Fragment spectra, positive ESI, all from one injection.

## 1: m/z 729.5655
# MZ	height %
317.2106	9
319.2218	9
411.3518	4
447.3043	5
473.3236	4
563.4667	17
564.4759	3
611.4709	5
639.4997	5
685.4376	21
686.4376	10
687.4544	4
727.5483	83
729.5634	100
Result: Best ion formula, uncertain: C43H78NaO7+. This scan alone may not settle the call. It comes off at 715 s.

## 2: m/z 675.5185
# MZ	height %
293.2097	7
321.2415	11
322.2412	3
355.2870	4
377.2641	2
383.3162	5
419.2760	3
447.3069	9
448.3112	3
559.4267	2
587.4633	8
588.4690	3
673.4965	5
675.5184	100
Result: Best ion formula, uncertain: C39H72NaO7+. It comes off at 691 s.
Peaks: 293.2097 C18H29O3+; 321.2415 C20H33O3+; 377.2641 C21H38NaO4+; 383.3162 C23H43O4+; 419.2760 C23H40NaO5+; 447.3069 C25H44NaO5+; 675.5184 precursor

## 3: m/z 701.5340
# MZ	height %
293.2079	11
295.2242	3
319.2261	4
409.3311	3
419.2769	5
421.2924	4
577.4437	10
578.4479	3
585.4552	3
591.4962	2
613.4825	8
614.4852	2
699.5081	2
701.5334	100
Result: Best ion formula, uncertain: C41H74NaO7+. It comes off at 698 s.
Peaks: 293.2079 C16H30NaO3+; 295.2242 C16H32NaO3+; 319.2261 C20H31O3+; 409.3311 C25H45O4+; 613.4825 C39H65O5+; 701.5334 precursor

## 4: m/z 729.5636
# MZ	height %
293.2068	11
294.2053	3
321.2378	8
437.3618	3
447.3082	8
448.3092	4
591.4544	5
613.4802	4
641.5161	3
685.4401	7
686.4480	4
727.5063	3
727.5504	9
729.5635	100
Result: Best ion formula, uncertain: C43H78NaO7+. This scan alone may not settle the call. It comes off at 724 s.

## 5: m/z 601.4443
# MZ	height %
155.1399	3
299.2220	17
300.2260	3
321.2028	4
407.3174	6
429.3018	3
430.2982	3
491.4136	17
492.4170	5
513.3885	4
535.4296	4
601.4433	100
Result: The ion is C35H62NaO6+. This scan alone may not settle the call. It comes off at 678 s.

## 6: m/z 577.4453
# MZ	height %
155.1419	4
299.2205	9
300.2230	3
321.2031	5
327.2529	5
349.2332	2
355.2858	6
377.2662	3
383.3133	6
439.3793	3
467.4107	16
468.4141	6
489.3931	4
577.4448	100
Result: Best ion formula, uncertain: C33H62NaO6+. It comes off at 703 s.
Peaks: 155.1419 C10H19O+; 299.2205 C17H31O4+; 321.2031 C17H30NaO4+; 327.2529 C19H35O4+; 349.2332 C19H34NaO4+; 377.2662 C21H38NaO4+; 439.3793 C27H51O4+; 467.4107 C29H55O4+; 489.3931 C31H53O4+; 577.4448 precursor

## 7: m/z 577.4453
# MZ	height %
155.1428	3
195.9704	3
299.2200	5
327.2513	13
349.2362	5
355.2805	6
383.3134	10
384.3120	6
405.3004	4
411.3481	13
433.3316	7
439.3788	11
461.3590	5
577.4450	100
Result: The ion is C33H62NaO6+. Likely class: Glycerolipids. It comes off at 698 s.
Peaks: 155.1428 C10H19O+; 355.2805 C19H40NaO4+; 439.3788 C27H51O4+; 461.3590 C27H50NaO4+; 577.4450 precursor

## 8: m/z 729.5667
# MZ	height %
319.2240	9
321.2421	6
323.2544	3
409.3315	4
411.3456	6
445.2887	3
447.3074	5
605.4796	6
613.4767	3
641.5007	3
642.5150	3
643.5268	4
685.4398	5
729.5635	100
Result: Best ion formula, uncertain: C43H78NaO7+. It comes off at 739 s.
Peaks: 319.2240 C18H32NaO3+; 321.2421 C20H33O3+; 323.2544 C18H36NaO3+; 409.3315 C25H45O4+; 411.3456 C25H47O4+; 613.4767 C37H66NaO5+; 642.5150 C39H71NaO5+•; 729.5635 precursor

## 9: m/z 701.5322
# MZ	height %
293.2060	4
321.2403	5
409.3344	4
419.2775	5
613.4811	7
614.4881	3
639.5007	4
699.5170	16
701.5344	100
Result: Best ion formula, uncertain: C41H74NaO7+. This scan alone may not settle the call. It comes off at 693 s.

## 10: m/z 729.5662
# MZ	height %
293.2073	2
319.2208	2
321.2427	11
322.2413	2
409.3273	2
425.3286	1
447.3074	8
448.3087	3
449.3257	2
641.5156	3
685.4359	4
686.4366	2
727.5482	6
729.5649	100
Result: Best ion formula, uncertain: C43H78NaO7+. It comes off at 726 s.
Peaks: 293.2073 C16H30NaO3+; 321.2427 C20H33O3+; 409.3273 C23H46NaO4+; 449.3257 C27H45O5+; 641.5156 C41H69O5+; 729.5649 precursor

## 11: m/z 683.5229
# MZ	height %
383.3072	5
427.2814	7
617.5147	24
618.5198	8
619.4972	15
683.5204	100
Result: Best ion formula, uncertain: C41H72NaO6+. It comes off at 754 s.
Peaks: 427.2814 C25H40NaO4+; 617.5147 C39H69O5+; 683.5204 precursor

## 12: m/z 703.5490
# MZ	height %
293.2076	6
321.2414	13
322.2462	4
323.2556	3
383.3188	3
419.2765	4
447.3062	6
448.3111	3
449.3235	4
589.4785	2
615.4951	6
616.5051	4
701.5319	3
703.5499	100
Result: Best ion formula, uncertain: C41H76NaO7+. It comes off at 727 s.
Peaks: 293.2076 C16H30NaO3+; 321.2414 C20H33O3+; 419.2765 C23H40NaO5+; 447.3062 C25H44NaO5+; 703.5499 precursor

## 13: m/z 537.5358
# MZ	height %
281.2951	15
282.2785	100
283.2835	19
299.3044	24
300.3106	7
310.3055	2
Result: Tentatively N-[2-(hexadecanoylamino)ethyl]hexadecanamide, CCCCCCCCCCCCCCCC(=O)NCCNC(=O)CCCCCCCCCCCCCCC or a related isomer (C34H68N2O2, [M+H]+). Likely class: Fatty Acyls. It comes off at 715 s.
Ranked candidates for C34H68N2O2 [M+H]+: N-[2-(hexadecanoylamino)ethyl]hexadecanamide, CCCCCCCCCCCCCCCC(=O)NCCNC(=O)CCCCCCCCCCCCCCC: 68%; none of these: 32%
Peaks: 281.2951 C18H37N2+; 282.2785 C18H36NO+; 299.3044 C18H39N2O+

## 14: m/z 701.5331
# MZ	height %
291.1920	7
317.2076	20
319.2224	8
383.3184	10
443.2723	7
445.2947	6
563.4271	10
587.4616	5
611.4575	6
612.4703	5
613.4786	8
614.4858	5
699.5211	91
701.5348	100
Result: Best ion formula, uncertain: C41H74NaO7+. This scan alone may not settle the call. It comes off at 686 s.

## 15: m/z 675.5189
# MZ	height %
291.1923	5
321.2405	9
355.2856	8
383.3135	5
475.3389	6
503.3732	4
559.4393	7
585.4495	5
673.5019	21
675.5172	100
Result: Best ion formula, uncertain: C39H72NaO7+. This scan alone may not settle the call. It comes off at 688 s.

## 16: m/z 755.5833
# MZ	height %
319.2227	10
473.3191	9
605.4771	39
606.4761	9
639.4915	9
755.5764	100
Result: Best ion formula, uncertain: C45H80NaO7+. It comes off at 732 s.
Peaks: 319.2227 C18H32NaO3+; 605.4771 C37H65O6+; 639.4915 C39H68NaO5+; 755.5764 precursor

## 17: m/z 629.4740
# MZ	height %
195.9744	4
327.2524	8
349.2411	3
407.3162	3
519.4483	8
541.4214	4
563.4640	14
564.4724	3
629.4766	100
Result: Best ion formula, uncertain: C37H66NaO6+. It comes off at 709 s.
Peaks: 327.2524 C19H35O4+; 407.3162 C25H43O4+; 629.4766 precursor

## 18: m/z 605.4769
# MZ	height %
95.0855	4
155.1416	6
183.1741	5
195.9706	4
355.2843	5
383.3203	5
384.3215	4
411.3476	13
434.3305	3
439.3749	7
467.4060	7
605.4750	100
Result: Ion C35H66NaO6+, likely [M+Na]+ of C35H66O6; structure open. It comes off at 733 s.
Peaks: 95.0855 C7H11+; 183.1741 C12H23O+; 355.2843 C21H39O4+; 411.3476 C25H47O4+; 605.4750 precursor

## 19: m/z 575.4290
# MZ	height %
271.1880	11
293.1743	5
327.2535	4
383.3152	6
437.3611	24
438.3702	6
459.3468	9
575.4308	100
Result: No formula scored well. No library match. It comes off at 672 s.

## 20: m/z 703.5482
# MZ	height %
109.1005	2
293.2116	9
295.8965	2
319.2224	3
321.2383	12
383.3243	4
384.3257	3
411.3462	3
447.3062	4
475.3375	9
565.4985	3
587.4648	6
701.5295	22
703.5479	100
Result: By mass alone: 109.1005 C8H13+. Candidate ion formulas, none certain: C38H75N2O9+ (90% of fragment height). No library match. It comes off at 719 s.

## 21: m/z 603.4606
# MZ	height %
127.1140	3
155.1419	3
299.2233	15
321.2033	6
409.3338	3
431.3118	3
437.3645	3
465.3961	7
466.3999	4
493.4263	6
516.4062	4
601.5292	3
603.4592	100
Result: The ion is C35H64NaO6+. This scan alone may not settle the call. It comes off at 703 s.

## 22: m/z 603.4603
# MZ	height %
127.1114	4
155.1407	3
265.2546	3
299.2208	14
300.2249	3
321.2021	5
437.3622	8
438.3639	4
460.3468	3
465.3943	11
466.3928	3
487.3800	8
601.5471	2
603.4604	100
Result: Best ion formula, uncertain: C35H64NaO6+. It comes off at 701 s.
Peaks: 127.1114 C8H15O+; 299.2208 C17H31O4+; 321.2021 C17H30NaO4+; 437.3622 C27H49O4+; 465.3943 C29H53O4+; 603.4604 precursor

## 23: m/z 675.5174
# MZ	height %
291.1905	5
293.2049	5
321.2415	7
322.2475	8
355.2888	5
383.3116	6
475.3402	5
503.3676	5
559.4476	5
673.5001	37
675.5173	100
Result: Best ion formula, uncertain: C39H72NaO7+. This scan alone may not settle the call. It comes off at 687 s.

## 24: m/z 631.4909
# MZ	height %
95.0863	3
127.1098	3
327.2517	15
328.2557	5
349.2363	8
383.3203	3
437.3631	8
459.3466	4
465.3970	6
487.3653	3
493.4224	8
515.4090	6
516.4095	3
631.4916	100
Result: The ion is C37H68NaO6+. This scan alone may not settle the call. It comes off at 738 s.

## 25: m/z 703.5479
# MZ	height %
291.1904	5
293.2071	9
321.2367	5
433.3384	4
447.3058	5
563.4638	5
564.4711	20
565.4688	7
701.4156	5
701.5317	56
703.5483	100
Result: Candidate ion formulas, none certain: C38H75N2O9+ (93% of fragment height). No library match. It comes off at 715 s.

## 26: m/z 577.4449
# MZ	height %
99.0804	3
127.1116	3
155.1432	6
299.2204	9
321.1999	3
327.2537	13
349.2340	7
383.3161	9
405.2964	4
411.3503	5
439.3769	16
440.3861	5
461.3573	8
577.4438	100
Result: Best ion formula, uncertain: C33H62NaO6+. It comes off at 700 s.
Peaks: 99.0804 C6H11O+; 127.1116 C8H15O+; 155.1432 C10H19O+; 299.2204 C17H31O4+; 327.2537 C19H35O4+; 349.2340 C19H34NaO4+; 383.3161 C23H43O4+; 405.2964 C23H42NaO4+; 461.3573 C27H50NaO4+; 577.4438 precursor

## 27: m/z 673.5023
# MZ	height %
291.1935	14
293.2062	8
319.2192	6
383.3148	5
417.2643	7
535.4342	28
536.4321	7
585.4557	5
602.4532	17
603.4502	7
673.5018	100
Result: Best ion formula, uncertain: C39H70NaO7+. It comes off at 682 s.
Peaks: 383.3148 C23H43O4+; 673.5018 precursor

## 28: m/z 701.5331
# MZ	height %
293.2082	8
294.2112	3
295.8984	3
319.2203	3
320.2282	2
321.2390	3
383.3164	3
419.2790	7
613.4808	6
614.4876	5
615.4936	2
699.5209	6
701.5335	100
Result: Best ion formula, uncertain: C41H74NaO7+. It comes off at 695 s.
Peaks: 293.2082 C16H30NaO3+; 321.2390 C18H34NaO3+; 383.3164 C23H43O4+; 419.2790 C25H39O5+; 701.5335 precursor

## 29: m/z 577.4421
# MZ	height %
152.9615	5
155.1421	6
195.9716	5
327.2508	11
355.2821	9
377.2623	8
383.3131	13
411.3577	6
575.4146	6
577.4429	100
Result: Best ion formula, uncertain: C33H62NaO6+. It comes off at 697 s.
Peaks: 155.1421 C10H19O+; 411.3577 C27H48NaO+; 577.4429 precursor

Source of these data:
Source given for the study: food metagenome
Acquired on: maXis
Material: cow milk
Extract: ethanol
Method: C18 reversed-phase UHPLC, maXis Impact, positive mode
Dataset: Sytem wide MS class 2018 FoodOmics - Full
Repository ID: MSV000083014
